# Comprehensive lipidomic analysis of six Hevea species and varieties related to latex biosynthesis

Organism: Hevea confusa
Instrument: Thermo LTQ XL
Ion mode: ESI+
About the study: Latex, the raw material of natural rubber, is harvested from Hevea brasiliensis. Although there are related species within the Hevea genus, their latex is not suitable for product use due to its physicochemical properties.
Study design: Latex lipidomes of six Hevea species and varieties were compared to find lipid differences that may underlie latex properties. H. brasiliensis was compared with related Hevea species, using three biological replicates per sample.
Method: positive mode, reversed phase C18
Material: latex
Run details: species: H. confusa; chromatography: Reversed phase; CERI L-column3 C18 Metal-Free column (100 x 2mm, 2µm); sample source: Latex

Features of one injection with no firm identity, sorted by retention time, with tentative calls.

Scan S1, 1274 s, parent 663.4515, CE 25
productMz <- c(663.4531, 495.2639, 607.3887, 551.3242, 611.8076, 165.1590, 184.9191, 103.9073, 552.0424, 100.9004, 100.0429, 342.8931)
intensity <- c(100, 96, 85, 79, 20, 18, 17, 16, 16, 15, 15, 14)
annotation <- c("C42H64O4P+ precursor", "C30H40O4P+", "C38H56O4P+ (C4H8 lost)", "C34H48O4P+", NA, NA, NA, NA, NA, NA, NA, NA)
Assignment: Tentatively Tris(2,4-di-tert-butylphenyl)phosphate, CC(C)(C)c1ccc(OP(=O)(Oc2ccc(C(C)(C)C)cc2C(C)(C)C)Oc2ccc(C(C)(C)C)cc2C(C)(C)C)c(C(C)(C)C)c1 (C42H63O4P, [M+H]+). Class: Organic phosphoric acids and derivatives.
Structure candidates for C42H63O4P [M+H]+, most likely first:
Tris(2,4-di-tert-butylphenyl)phosphate, CC(C)(C)c1ccc(OP(=O)(Oc2ccc(C(C)(C)C)cc2C(C)(C)C)Oc2ccc(C(C)(C)C)cc2C(C)(C)C)c(C(C)(C)C)c1 (68%)
other (32%)

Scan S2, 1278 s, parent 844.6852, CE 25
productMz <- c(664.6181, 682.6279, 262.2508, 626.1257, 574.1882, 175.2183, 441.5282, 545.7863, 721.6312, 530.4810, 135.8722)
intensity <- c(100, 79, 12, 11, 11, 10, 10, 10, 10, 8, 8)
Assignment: Ion formula C48H94NO10+; adduct and structure open.

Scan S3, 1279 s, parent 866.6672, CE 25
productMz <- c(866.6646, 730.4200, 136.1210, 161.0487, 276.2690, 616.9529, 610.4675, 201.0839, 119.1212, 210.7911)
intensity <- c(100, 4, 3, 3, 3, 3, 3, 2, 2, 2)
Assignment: Ion formula C48H93NNaO10+; adduct and structure open. Another ion of the same compound would help confirm this.

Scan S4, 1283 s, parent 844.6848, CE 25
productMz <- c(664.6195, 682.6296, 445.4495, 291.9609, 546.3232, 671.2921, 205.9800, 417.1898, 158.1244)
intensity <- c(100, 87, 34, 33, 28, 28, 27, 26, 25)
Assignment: C48H94NO10+; most likely C48H93NO10 as [M+H]+. No structure assigned.

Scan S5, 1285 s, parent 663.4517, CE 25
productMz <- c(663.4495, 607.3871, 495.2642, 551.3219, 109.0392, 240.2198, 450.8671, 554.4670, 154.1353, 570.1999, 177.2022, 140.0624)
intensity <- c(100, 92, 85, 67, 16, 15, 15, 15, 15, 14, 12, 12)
annotation <- c("C42H64O4P+ precursor", "C38H56O4P+ (C4H8 lost)", "C30H40O4P+", NA, NA, NA, NA, NA, NA, NA, NA, NA)
Assignment: Ion formula C42H64O4P+; adduct and structure open. This scan alone may not settle the call.
Structure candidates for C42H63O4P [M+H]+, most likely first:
Tris(2,4-di-tert-butylphenyl)phosphate, CC(C)(C)c1ccc(OP(=O)(Oc2ccc(C(C)(C)C)cc2C(C)(C)C)Oc2ccc(C(C)(C)C)cc2C(C)(C)C)c(C(C)(C)C)c1 (35%)
other (65%)

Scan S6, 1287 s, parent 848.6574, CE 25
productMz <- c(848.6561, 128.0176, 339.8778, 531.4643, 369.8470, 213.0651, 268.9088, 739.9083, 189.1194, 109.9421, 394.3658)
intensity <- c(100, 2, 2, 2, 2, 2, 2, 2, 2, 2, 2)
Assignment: Ion formula probably C48H91NNaO9+. Another ion of the same compound would help confirm this.

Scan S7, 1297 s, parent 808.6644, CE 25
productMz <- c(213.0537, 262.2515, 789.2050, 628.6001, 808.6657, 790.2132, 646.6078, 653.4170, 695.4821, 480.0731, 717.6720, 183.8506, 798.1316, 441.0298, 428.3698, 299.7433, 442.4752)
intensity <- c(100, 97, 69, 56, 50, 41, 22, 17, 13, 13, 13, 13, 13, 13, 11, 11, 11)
annotation <- c("C13H9O3+", "C18H32N+", NA, "C42H78NO2+", "C48H90NO8+ precursor", NA, NA, NA, NA, NA, "C47H89O4+ (CHNO4 lost)", NA, NA, NA, NA, NA, NA)
Assignment: A weak lead: HexCer 42:3;O2, C48H89NO8, [M+H]+.

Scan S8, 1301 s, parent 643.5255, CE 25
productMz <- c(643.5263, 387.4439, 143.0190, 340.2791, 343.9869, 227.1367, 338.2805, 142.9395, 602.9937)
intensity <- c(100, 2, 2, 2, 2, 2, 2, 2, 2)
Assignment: Ion formula C39H72NaO5+; adduct and structure open. Another ion of the same compound would help confirm this.

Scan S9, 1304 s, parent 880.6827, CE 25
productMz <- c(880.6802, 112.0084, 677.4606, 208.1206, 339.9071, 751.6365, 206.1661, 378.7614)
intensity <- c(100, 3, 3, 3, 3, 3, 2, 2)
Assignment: Ion formula C49H95NNaO10+; adduct and structure open. Another ion of the same compound would help confirm this.

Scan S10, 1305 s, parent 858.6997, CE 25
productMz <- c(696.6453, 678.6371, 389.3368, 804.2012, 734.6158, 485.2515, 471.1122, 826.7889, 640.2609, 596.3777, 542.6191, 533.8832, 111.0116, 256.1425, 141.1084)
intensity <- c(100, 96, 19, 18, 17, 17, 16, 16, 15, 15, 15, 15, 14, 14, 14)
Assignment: Ion formula C49H96NO10+; adduct and structure open. This scan alone may not settle the call.

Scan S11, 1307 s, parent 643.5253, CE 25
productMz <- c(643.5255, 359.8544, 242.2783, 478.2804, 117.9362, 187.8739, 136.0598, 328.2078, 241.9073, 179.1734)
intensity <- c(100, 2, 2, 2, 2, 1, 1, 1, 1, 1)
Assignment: Ion formula C39H72NaO5+; adduct and structure open. Another ion of the same compound would help confirm this.

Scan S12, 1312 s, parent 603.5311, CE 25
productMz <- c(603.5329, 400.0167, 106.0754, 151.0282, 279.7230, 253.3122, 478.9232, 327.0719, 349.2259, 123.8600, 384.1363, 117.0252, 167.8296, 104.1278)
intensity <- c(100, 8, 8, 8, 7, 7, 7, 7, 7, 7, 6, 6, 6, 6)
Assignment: Ion formula probably C39H71O4+. This scan alone may not settle the call.

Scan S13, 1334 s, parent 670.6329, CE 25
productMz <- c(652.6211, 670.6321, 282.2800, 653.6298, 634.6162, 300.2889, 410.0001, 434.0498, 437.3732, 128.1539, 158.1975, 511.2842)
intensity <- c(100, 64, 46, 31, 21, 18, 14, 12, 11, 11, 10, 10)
annotation <- c("C41H82NO4+ (H2O lost)", "C41H84NO5+ precursor", NA, NA, NA, "C18H38NO2+", NA, NA, NA, NA, NA, NA)
Assignment: C41H84NO5+; most likely C41H83NO5 as [M+H]+. No structure assigned. Class: Sphingolipids. This scan alone may not settle the call.

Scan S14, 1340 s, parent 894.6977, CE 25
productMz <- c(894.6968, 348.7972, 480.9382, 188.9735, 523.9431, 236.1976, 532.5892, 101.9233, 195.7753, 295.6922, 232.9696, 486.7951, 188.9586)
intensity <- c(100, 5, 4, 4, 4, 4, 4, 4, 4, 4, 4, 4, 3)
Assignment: Ion formula C50H97NNaO10+; adduct and structure open. Another ion of the same compound would help confirm this.

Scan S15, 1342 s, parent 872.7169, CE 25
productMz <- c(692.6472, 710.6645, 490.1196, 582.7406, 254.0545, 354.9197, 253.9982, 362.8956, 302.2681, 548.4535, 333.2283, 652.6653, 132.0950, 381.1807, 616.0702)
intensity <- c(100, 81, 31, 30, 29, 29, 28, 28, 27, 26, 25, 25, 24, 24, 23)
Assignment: Ion formula C50H98NO10+; adduct and structure open. This scan alone may not settle the call.

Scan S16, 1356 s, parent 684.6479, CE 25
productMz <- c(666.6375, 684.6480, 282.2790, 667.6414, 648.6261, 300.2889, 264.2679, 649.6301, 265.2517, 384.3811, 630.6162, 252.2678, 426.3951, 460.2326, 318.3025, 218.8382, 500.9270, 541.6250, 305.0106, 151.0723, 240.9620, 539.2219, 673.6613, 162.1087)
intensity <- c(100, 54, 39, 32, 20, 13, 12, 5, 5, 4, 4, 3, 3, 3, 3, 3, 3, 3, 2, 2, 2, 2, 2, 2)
annotation <- c("C42H84NO4+ (H2O lost)", "C42H86NO5+ precursor", NA, NA, "C42H82NO3+ (2 H2O lost)", "C18H38NO2+", "C18H34N+", NA, "C18H33O+", "C24H50NO2+", NA, NA, NA, NA, NA, NA, NA, NA, NA, NA, NA, NA, NA, NA)
Assignment: A weak lead: Cer 42:0;O4, C42H85NO5, [M+H]+.

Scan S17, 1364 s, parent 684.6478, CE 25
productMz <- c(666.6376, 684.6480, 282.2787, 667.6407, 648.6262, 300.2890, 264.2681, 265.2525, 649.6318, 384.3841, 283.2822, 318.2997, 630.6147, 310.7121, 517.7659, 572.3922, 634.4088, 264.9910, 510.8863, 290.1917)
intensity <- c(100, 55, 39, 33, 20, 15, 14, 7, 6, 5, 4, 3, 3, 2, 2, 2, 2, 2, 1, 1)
annotation <- c("C42H84NO4+ (H2O lost)", "C42H86NO5+ precursor", NA, NA, "C42H82NO3+ (2 H2O lost)", "C18H38NO2+", "C18H34N+", NA, NA, NA, NA, NA, NA, NA, NA, NA, NA, NA, NA, NA)
Assignment: A weak lead: Cer 42:0;O4, C42H85NO5, [M+H]+.

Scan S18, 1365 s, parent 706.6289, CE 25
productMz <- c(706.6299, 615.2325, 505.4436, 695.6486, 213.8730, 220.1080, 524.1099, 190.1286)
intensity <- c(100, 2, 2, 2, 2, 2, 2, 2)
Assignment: Ion formula C42H85NNaO5+; adduct and structure open. Another ion of the same compound would help confirm this.

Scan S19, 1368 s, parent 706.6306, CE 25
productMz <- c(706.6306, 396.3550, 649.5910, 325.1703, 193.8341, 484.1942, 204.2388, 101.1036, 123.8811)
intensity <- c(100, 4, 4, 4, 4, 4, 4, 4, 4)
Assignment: Ion formula probably C42H85NNaO5+. Another ion of the same compound would help confirm this.
